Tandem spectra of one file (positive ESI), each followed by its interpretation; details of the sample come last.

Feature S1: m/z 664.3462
95.085 5 C7H11+
188.092 13 C8H14NO4+
203.181 8
206.106 7
220.038 22 C7H11NO5P+
269.227 6 C20H29+
361.274 100 C23H37O3+
362.277 22
580.302 8 C30H47NO8P+ (loss of CH8O4)
581.305 5
Likely formula C31H54NO12P ([M+H]+, ion C31H55NO12P+). Confidence 0.85. Elutes at 393 s.
Ranked candidates for C31H54NO12P [M+H]+: CCCCCC=CCC=CCC=CCC=CCCCC(=O)OC(CO)COP(=O)(O)OCCNCC1(O)OCC(O)C(O)C1O (in silico) 15% | CCCCCC=CCC=CCC=CCC=CCCCC(=O)OCC(O)COP(=O)(O)OCCNCC1(O)OCC(O)C(O)C1O (in silico) 6% | not listed 79%

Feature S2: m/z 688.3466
188.093 7
220.039 12
326.059 5 C17H13NO4P+
385.274 100 C25H37O3+
386.278 26
387.279 5
481.231 5
Best ion formula, uncertain: C33H55NO12P+. Confidence 0.66. Elutes at 393 s.
Ranked candidates for C33H54NO12P [M+H]+: CCC=CCC=CCC=CCC=CCC=CCC=CCCC(=O)OC(CO)COP(=O)(O)OCCNCC1(O)OCC(O)C(O)C1O 33% | CCC=CCC=CCC=CCC=CCC=CCC=CCCC(=O)OCC(O)COP(=O)(O)OCCNCC1(O)OCC(O)C(O)C1O 14% | not listed 53%

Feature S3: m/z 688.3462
123.043 7
181.083 5
195.101 4 C11H15O3+
220.038 14 C7H11NO5P+
268.061 5 C15H10NO4+
286.067 5
385.275 100 C25H37O3+
386.276 30
Best ion formula, uncertain: C33H55NO12P+. Confidence 0.66. Elutes at 394 s.
Ranked candidates for C33H54NO12P [M+H]+: CCC=CCC=CCC=CCC=CCC=CCC=CCCC(=O)OC(CO)COP(=O)(O)OCCNCC1(O)OCC(O)C(O)C1O 33% | CCC=CCC=CCC=CCC=CCC=CCC=CCCC(=O)OCC(O)COP(=O)(O)OCCNCC1(O)OCC(O)C(O)C1O 14% | not listed 53%

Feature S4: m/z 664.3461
122.060 19 C7H8NO+
140.071 16 C7H10NO2+
152.070 22 C8H10NO2+
188.092 82 C8H14NO4+
220.038 18
361.274 100 C23H37O3+
362.278 26
562.291 24 C27H47O10P+•
580.304 58 C30H47NO8P+ (loss of CH8O4)
581.307 21
Likely formula C31H54NO12P ([M+H]+, ion C31H55NO12P+). Confidence 0.81. Elutes at 397 s.
Ranked candidates for C31H54NO12P [M+H]+: CCCCCC=CCC=CCC=CCC=CCCCC(=O)OC(CO)COP(=O)(O)OCCNCC1(O)OCC(O)C(O)C1O (in silico) 13% | CCCCCC=CCC=CCC=CCC=CCCCC(=O)OCC(O)COP(=O)(O)OCCNCC1(O)OCC(O)C(O)C1O (in silico) 6% | not listed 81%

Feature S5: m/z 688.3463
122.060 20 C7H8NO+
140.071 16 C7H10NO2+
188.092 54 C8H14NO4+
220.038 15 C7H11NO5P+
385.274 100 C25H37O3+
386.278 22
481.233 20 C24H35NO9+•
586.294 15 C32H45NO7P+
604.302 47
605.303 17
Tentatively CCC=CCC=CCC=CCC=CCC=CCC=CCCC(=O)OC(CO)COP(=O)(O)OCCNCC1(O)OCC(O)C(O)C1O or a related isomer (C33H54NO12P, [M+H]+). Confidence 0.51. Elutes at 397 s.
Ranked candidates for C33H54NO12P [M+H]+: CCC=CCC=CCC=CCC=CCC=CCC=CCCC(=O)OC(CO)COP(=O)(O)OCCNCC1(O)OCC(O)C(O)C1O 37% | CCC=CCC=CCC=CCC=CCC=CCC=CCCC(=O)OCC(O)COP(=O)(O)OCCNCC1(O)OCC(O)C(O)C1O 33% | not listed 30%

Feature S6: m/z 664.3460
122.061 15 C7H8NO+
140.070 17 C7H10NO2+
152.071 15 C8H10NO2+
188.092 59 C8H14NO4+
220.037 19 C7H11NO5P+
361.275 100 C23H37O3+
362.276 20
562.293 26 C30H45NO7P+
580.304 60 C30H47NO8P+ (loss of CH8O4)
581.305 22
Likely formula C31H54NO12P ([M+H]+, ion C31H55NO12P+). Confidence 0.80. Elutes at 399 s.
Ranked candidates for C31H54NO12P [M+H]+: CCCCCC=CCC=CCC=CCC=CCCCC(=O)OC(CO)COP(=O)(O)OCCNCC1(O)OCC(O)C(O)C1O (in silico) 13% | CCCCCC=CCC=CCC=CCC=CCCCC(=O)OCC(O)COP(=O)(O)OCCNCC1(O)OCC(O)C(O)C1O (in silico) 6% | not listed 81%

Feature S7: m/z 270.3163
102.128 3 C6H16N+
109.103 2
123.080 2
145.101 1
184.211 2
186.222 36 C12H28N+ (loss of C6H12)
187.223 3
270.316 100 precursor
Composition C18H40N+; not identified further. This scan alone may not settle the call. Confidence 0.93. Elutes at 404 s.

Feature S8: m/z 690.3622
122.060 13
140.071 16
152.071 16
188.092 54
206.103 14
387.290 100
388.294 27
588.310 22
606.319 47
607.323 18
Low-mass fragments fit 152.071 C8H10NO2+, 140.071 C7H10NO2+, 122.060 C7H8NO+. Elutes at 406 s.

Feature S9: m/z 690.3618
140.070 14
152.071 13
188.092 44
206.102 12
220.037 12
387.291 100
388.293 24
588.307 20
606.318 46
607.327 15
Low-mass fragments fit 152.071 C8H10NO2+. Elutes at 407 s.

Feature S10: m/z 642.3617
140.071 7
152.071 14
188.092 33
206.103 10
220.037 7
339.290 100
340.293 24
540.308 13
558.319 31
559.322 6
Low-mass fragments fit 152.071 C8H10NO2+, 140.071 C7H10NO2+. Elutes at 416 s.

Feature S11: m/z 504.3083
120.966 9
184.071 7
195.001 13
339.290 33 C21H39O3+
340.294 7
363.289 12 C23H39O3+
441.239 17 C23H38O6P+ (loss of C2H9NO)
459.250 100 C23H40O7P+ (loss of C2H7N)
460.250 20
502.291 9
Best ion formula, uncertain: C25H47NO7P+. Class: Glycerophospholipids. This scan alone may not settle the call. Confidence 0.88. Elutes at 427 s.

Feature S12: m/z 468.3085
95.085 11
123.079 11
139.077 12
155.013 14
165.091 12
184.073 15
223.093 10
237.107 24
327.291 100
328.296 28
Composition C22H47NO7P+; not identified further. Elutes at 430 s.

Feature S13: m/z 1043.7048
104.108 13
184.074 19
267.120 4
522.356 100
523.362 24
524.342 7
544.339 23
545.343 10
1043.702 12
Composition C52H105N2O14P2+; not identified further. Some main peaks are unassigned, so the spectrum may be mixed. Elutes at 434 s.

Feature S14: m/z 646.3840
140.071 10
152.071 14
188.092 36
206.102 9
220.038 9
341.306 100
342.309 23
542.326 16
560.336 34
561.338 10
Low-mass fragments fit 152.071 C8H10NO2+, 140.071 C7H10NO2+. Elutes at 441 s.

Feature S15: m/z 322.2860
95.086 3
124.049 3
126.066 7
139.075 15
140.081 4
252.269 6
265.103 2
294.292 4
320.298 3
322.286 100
Formula candidates: C19H36N3O+ 0.71. Top candidate: [M+H]+ of C19H35N3O. Under C19H36N3O+: assigned ions: 294.292 C18H36N3+, 252.269 C17H34N+, 140.081 C6H10N3O+, 126.066 C5H8N3O+, 95.086 C7H11+. Precursor loses CO to 294.292. Elutes at 443 s.

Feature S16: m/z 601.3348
98.984 4 H4O4P+
155.011 15 C3H8O5P+
341.306 100 C21H41O3+
342.309 23
Likely the lipid LPI 18:0 (C27H53O12P, [M+H]+). Confidence 0.78. Elutes at 446 s.

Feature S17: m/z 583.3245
95.086 8 C7H11+
98.984 15 H4O4P+
155.010 100 C3H8O5P+
181.086 5 C10H13O3+
209.079 6
243.028 5 C6H12O8P+
267.268 10 C18H35O+
341.304 34 C21H41O3+
342.307 9
558.022 9
Likely the lipid LPI 18:0 (C27H53O12P, [M+H-H2O]+). Confidence 0.74. Elutes at 446 s.

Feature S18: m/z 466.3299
164.047 11 C5H11NO3P+
165.031 19 C5H10O4P+
182.058 100 C5H13NO4P+
183.060 11
184.072 8
341.306 65 C21H41O3+
342.309 16
448.328 10
463.305 77
464.308 44
Likely formula C23H48NO6P ([M+H]+, ion C23H49NO6P+). This scan alone may not settle the call. Confidence 0.79. Elutes at 453 s.
Ranked candidates for C23H48NO6P [M+H]+: CCCCCCCCC=CCCCCCCCCNCCOP(=O)(O)OCC(O)CO (in silico) 7% | not listed 93%

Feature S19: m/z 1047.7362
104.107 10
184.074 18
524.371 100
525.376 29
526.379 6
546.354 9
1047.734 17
Composition C52H109N2O14P2+; not identified further. Some main peaks are unassigned, so the spectrum may be mixed. Elutes at 461 s.

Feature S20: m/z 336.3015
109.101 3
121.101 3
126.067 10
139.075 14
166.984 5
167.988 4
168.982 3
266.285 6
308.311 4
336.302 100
Low-mass fragments fit 126.067 C5H8N3O+, 121.101 C9H13+, 109.101 C8H13+. Elutes at 471 s.

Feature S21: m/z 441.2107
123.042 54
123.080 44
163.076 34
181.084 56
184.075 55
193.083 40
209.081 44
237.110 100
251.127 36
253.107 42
No annotation. Elutes at 473 s.

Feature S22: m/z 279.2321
67.055 22
79.056 16
81.070 100 C6H9+
93.071 23 C7H9+
95.086 94 C7H11+
107.085 28
109.101 67 C8H13+
121.101 24 C9H13+
123.082 19
123.117 27 C9H15+
Likely the lipid FA 18:3 (C18H30O2, [M+H]+). Confidence 0.81. Elutes at 485 s.

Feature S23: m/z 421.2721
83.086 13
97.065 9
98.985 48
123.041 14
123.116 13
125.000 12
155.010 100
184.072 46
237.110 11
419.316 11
Low-mass fragments fit 123.116 C9H15+, 97.065 C6H9O+, 83.086 C6H11+. Elutes at 491 s.

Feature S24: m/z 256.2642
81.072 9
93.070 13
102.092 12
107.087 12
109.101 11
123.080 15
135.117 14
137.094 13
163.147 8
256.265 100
Composition C16H34NO+; not identified further. This scan alone may not settle the call. Elutes at 497 s.

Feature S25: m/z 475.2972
123.043 9
184.072 5
197.078 7
251.048 100 C12H12O4P+
252.051 20
307.109 83 C16H20O4P+
308.113 18
363.174 77 C20H28O4P+
364.177 13
473.317 6
Likely formula C28H43O4P ([M+H]+, ion C28H44O4P+). Confidence 0.87. Elutes at 501 s.
Ranked candidates for C28H43O4P [M+H]+: bis(2,4-ditert-butylphenyl) hydrogen phosphate, CC(C)(C)c1ccc(OP(=O)(O)Oc2ccc(C(C)(C)C)cc2C(C)(C)C)c(C(C)(C)C)c1 30% | bis(2,6-ditert-butylphenyl) hydrogen phosphate, CC(C)(C)c1cccc(C(C)(C)C)c1OP(=O)(O)Oc1c(C(C)(C)C)cccc1C(C)(C)C 7% | CC(C)(C)CC(C)(C)c1ccc(OP(=O)(O)Oc2ccc(C(C)(C)CC(C)(C)C)cc2)cc1 4% | bis(3,5-ditert-butylphenyl) hydrogen phosphate, CC(C)(C)c1cc(OP(=O)(O)Oc2cc(C(C)(C)C)cc(C(C)(C)C)c2)cc(C(C)(C)C)c1 3% | not listed 56%

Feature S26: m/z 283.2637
93.070 74 C7H9+
95.086 91 C7H11+
97.065 65 C6H9O+
97.101 39 C7H13+
107.086 49 C8H11+
121.102 67 C9H13+
123.082 49
135.117 100 C10H15+
139.112 51 C9H15O+
149.133 71 C11H17+
Likely formula C18H34O2 ([M+H]+, ion C18H35O2+). Confidence 0.83. Elutes at 535 s.

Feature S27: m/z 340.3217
88.076 100 C4H10NO+
89.079 13
95.085 16 C7H11+
109.101 10 C8H13+
123.079 9
123.119 11
181.084 8
209.079 21
251.091 7
340.322 91 precursor
Composition C21H42NO2+; not identified further. This scan alone may not settle the call. Confidence 0.94. Elutes at 547 s.

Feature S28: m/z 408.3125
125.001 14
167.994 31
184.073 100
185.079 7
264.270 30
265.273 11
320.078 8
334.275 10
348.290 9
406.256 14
No annotation. Elutes at 549 s.

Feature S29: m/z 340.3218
70.066 8 C4H8N+
71.087 10 C5H11+
83.086 4 C6H11+
85.100 5
88.076 100 C4H10NO+
89.082 4
95.087 10
109.102 6 C8H13+
209.078 7
340.322 93 precursor
Composition C21H42NO2+; not identified further. This scan alone may not settle the call. Confidence 0.97. Elutes at 554 s.

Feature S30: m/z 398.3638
86.097 100 C5H12N+
87.100 6
95.085 7 C7H11+
123.040 12
132.102 53 C6H14NO2+
133.105 6
184.074 11
209.079 13
237.110 9
383.330 7
Tentatively 4-methyl-2-(octadecanoylamino)pentanoic acid, CCCCCCCCCCCCCCCCCC(=O)NC(CC(C)C)C(=O)O or a related isomer (C24H47NO3, [M+H]+). Confidence 0.66. Elutes at 560 s.
Ranked candidates for C24H47NO3 [M+H]+: 4-methyl-2-(octadecanoylamino)pentanoic acid, CCCCCCCCCCCCCCCCCC(=O)NC(CC(C)C)C(=O)O 66% | not listed 34%

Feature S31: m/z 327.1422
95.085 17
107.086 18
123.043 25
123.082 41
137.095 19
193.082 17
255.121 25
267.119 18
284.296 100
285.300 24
Low-mass fragments fit 107.086 C8H11+, 95.085 C7H11+. Elutes at 575 s.

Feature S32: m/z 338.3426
83.086 84 C6H11+
93.070 56 C7H9+
95.086 59 C7H11+
97.102 100 C7H13+
100.076 61 C5H10NO+
109.101 54 C8H13+
114.091 54 C6H12NO+
135.117 90 C10H15+
149.133 65 C11H17+
338.343 69 precursor
Likely formula C22H43NO ([M+H]+, ion C22H44NO+). Class: Fatty Acyls. Confidence 0.96. Elutes at 580 s.

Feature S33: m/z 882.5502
135.116 14
184.074 21 C5H15NO4P+
188.093 22
220.039 13
251.238 67 C17H31O+
385.275 26 C25H37O3+
579.480 100 C39H63O3+
580.480 45 C31H66NO8+
586.294 18
798.509 13 C46H73NO8P+ (loss of CH8O4)
Best ion formula, uncertain: C47H81NO12P+. Confidence 0.53. Elutes at 588 s.

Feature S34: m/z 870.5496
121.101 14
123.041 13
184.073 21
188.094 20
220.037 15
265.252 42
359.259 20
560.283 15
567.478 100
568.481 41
Low-mass fragments fit 121.101 C9H13+. Elutes at 590 s.

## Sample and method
Source given for the study: food metagenome
Mass spectrometer: maXis
Preparation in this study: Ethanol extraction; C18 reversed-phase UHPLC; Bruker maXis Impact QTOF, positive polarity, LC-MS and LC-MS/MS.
Sample: method: C18 RP-UHPLC, maXis Impact, positive mode; extract: ethanol; material: food; setting: Amazon food; food: Cow liver with onion
Data set: UrbanizationGradient Foods
Keywords: food, amazon
